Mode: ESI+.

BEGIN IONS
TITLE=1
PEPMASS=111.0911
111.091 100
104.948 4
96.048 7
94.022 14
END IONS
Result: Ion formula probably C6H11N2+. RT = 9.0 min

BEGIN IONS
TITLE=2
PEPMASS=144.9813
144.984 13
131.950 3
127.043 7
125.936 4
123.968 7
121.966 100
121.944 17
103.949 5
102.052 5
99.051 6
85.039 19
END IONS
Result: Ion formula probably C2H7ClO3P+. This scan alone may not settle the call. Much of the strong signal is not assigned to this ion. RT = 7.7 min

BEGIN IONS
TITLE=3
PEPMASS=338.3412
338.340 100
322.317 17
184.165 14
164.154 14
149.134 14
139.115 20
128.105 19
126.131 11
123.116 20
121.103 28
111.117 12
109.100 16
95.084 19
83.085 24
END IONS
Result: Ion formula probably C22H44NO+. RT = 7.9 min

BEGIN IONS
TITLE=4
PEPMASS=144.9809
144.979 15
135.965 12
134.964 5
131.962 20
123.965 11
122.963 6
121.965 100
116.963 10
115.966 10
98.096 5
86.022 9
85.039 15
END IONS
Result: Ion formula probably C2H7ClO3P+. This scan alone may not settle the call. Much of the strong signal is not assigned to this ion. RT = 7.7 min

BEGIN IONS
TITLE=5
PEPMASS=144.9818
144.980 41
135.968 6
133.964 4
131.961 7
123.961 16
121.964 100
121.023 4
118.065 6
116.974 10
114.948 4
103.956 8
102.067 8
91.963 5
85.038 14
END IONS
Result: Likely inorganic or metal-containing ion. (p = 0.80). RT = 7.7 min

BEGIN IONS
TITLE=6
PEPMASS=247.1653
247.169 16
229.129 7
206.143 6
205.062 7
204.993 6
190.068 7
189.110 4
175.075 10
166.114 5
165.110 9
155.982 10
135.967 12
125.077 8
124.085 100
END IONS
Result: Ion formula probably C12H19N6+. This scan alone may not settle the call. Much of the strong signal is not assigned to this ion. RT = 7.7 min

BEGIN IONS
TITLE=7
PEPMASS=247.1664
216.126 9
206.131 5
190.116 7
189.117 6
187.077 5
166.068 7
162.099 5
148.079 19
136.086 5 C7H10N3+
128.061 5
125.094 14
125.069 4
124.086 100 C6H10N3+
107.968 5
END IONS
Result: Composition C12H19N6+; not identified further. This scan alone may not settle the call. (p = 0.94). RT = 8.3 min

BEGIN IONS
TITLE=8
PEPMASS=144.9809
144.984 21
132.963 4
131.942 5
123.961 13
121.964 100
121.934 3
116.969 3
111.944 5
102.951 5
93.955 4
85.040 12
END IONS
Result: Ion formula probably C2H7ClO3P+. This scan alone may not settle the call. Much of the strong signal is not assigned to this ion. RT = 7.8 min

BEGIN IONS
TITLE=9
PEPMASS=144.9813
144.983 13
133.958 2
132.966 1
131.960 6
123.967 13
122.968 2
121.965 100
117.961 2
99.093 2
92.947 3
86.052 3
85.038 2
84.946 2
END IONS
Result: Likely inorganic or metal-containing ion. (p = 0.80). RT = 8.8 min

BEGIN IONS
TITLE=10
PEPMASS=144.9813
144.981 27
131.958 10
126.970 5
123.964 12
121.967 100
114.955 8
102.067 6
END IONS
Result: Likely inorganic or metal-containing ion. (p = 0.80). RT = 7.7 min

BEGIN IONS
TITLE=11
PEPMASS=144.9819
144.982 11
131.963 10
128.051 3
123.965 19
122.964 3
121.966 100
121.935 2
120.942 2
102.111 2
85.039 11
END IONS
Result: Likely inorganic or metal-containing ion. This scan alone may not settle the call. (p = 0.78). RT = 8.8 min

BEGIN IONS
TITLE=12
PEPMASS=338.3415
338.344 100 C22H44NO+ (precursor)
321.312 29 C22H41O+ loss of NH3
282.281 26 C18H36NO+ loss of C4H8
227.218 13
226.216 18 C14H28NO+
184.889 15
153.164 21 C11H21+
124.912 16
114.076 13
111.112 14
109.101 25 C8H13+
97.101 44 C7H13+
95.078 33
83.086 27 C6H11+
END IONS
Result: Ion formula probably C22H44NO+. (p = 0.87). RT = 7.9 min

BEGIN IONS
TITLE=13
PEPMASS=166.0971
166.097 100 C8H12N3O+ (precursor)
149.094 3
148.086 5 C8H10N3+ loss of H2O
147.090 3
141.069 5
125.085 14
125.050 4
124.086 87 C6H10N3+ loss of C2H2O
123.057 3
120.086 4
108.051 2
105.069 3
85.038 2
84.046 3
END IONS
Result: Ion C8H12N3O+, likely [M+H]+ of C8H11N3O; structure open. This scan alone may not settle the call. (p = 0.84). RT = 8.4 min.
Ranked candidates for C8H11N3O [M+H]+: N-(2,5-dimethylpyrimidin-4-yl)acetamide, CC(=O)Nc1nc(C)ncc1C (in silico): 0.08; CC(=O)Nc1cnc(C)nc1C (in silico): 0.04; CC(=O)Nc1nc(C)cnc1C (in silico): 0.03; none of these: 0.85

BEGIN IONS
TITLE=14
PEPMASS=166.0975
166.097 100 C8H12N3O+ (precursor)
149.088 4
148.087 15 C8H10N3+ loss of H2O
126.072 3
125.080 11
124.087 75 C6H10N3+ loss of C2H2O
123.094 11
120.083 7
108.005 4
107.087 3
107.060 6 C6H7N2+ loss of C2H5NO
84.063 4
84.042 9
83.060 6 C4H7N2+ loss of C4H5NO
END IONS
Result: Ion C8H12N3O+, likely [M+H]+ of C8H11N3O; structure open. This scan alone may not settle the call. (p = 0.84). RT = 8.4 min.
Ranked candidates for C8H11N3O [M+H]+: N-(2,5-dimethylpyrimidin-4-yl)acetamide, CC(=O)Nc1nc(C)ncc1C (in silico): 0.08; CC(=O)Nc1cnc(C)nc1C (in silico): 0.04; CC(=O)Nc1nc(C)cnc1C (in silico): 0.03; none of these: 0.85

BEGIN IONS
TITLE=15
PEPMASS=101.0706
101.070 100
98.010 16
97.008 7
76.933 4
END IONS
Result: Ion formula probably C4H9N2O+. This scan alone may not settle the call. RT = 8.5 min

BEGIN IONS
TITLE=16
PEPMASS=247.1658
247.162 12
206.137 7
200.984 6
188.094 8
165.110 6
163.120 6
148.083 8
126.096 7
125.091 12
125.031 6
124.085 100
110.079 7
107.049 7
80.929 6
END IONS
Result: Composition C12H19N6+; not identified further. This scan alone may not settle the call. Much of the strong signal is not assigned to this ion. RT = 8.8 min

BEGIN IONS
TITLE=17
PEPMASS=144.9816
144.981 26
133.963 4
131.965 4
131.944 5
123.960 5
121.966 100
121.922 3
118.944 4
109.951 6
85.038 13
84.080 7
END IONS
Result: Likely inorganic or metal-containing ion. (p = 0.80). RT = 8.8 min

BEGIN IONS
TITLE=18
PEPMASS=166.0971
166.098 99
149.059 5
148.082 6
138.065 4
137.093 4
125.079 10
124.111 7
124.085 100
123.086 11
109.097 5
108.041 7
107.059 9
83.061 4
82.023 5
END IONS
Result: Ion formula probably C8H12N3O+. This scan alone may not settle the call. RT = 7.9 min

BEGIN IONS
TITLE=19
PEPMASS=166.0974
166.096 95 C8H12N3O+ (precursor)
149.071 5 C8H9N2O+ loss of NH3
147.938 3
138.097 4
125.084 13
125.070 14 C6H9N2O+ loss of C2H3N
124.086 100 C6H10N3+ loss of C2H2O
120.077 3
109.073 3
107.058 7 C6H7N2+ loss of C2H5NO
104.018 5
84.043 5 C4H6NO+ loss of C4H6N2
83.057 3
82.022 3
END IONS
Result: Ion C8H12N3O+, likely [M+H]+ of C8H11N3O; structure open. (p = 0.86). RT = 8.5 min.
Ranked candidates for C8H11N3O [M+H]+: N-(2,5-dimethylpyrimidin-4-yl)acetamide, CC(=O)Nc1nc(C)ncc1C (in silico): 0.09; CC(=O)Nc1cnc(C)nc1C (in silico): 0.04; CC(=O)Nc1nc(C)cnc1C (in silico): 0.04; none of these: 0.83

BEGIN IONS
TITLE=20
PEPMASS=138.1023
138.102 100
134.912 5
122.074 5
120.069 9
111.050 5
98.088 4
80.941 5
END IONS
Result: Composition C7H12N3+; not identified further. This scan alone may not settle the call. RT = 8.8 min

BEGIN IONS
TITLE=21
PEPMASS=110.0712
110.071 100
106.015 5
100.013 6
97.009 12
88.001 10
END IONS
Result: Ion C5H8N3+, likely [M+H]+ of C5H7N3; structure open. RT = 9.0 min

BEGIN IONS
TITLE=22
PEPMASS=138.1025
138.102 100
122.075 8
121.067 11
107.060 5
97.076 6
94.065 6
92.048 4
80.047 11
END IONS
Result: Composition C7H12N3+; not identified further. RT = 8.8 min

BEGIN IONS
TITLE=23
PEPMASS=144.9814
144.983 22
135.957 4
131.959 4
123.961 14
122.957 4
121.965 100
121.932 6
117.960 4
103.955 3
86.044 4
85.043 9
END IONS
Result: Likely inorganic or metal-containing ion. (p = 0.80). RT = 8.3 min

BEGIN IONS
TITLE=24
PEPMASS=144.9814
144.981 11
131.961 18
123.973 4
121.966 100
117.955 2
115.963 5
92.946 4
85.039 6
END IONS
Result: Ion formula probably C2H7ClO3P+. This scan alone may not settle the call. Much of the strong signal is not assigned to this ion. RT = 8.2 min

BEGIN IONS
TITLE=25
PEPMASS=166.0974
166.097 100 C8H12N3O+ (precursor)
137.074 3
126.064 4
125.088 8
125.067 6
124.087 82 C6H10N3+ loss of C2H2O
110.904 4
110.875 2
109.073 5
83.061 4 C4H7N2+ loss of C4H5NO
80.946 9
END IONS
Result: Ion C8H12N3O+, likely [M+H]+ of C8H11N3O; structure open. This scan alone may not settle the call. (p = 0.90). RT = 7.9 min

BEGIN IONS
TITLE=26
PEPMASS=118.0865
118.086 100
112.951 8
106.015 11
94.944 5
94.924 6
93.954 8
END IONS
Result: Ion formula probably C5H12NO2+. RT = 8.7 min

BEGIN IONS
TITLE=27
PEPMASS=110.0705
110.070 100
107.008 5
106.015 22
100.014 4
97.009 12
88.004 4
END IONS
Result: Composition C5H8N3+; not identified further. This scan alone may not settle the call. RT = 8.9 min

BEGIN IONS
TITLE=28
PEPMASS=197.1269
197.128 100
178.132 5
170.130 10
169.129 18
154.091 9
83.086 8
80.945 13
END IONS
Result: Composition C10H17N2O2+; not identified further. This scan alone may not settle the call. RT = 8.1 min

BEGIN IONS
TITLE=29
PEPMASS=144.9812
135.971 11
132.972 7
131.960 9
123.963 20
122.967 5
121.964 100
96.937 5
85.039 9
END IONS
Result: Likely inorganic or metal-containing ion. (p = 0.80). RT = 7.7 min

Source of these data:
Species named by the depositors: Escherichia coli
Mass spectrometer: maXis 4G
Extract: solid-phase extraction, methanol eluate
Material: culture supernatant
Medium: tryptic soy broth
Dataset: AMG Bloom Attack
Repository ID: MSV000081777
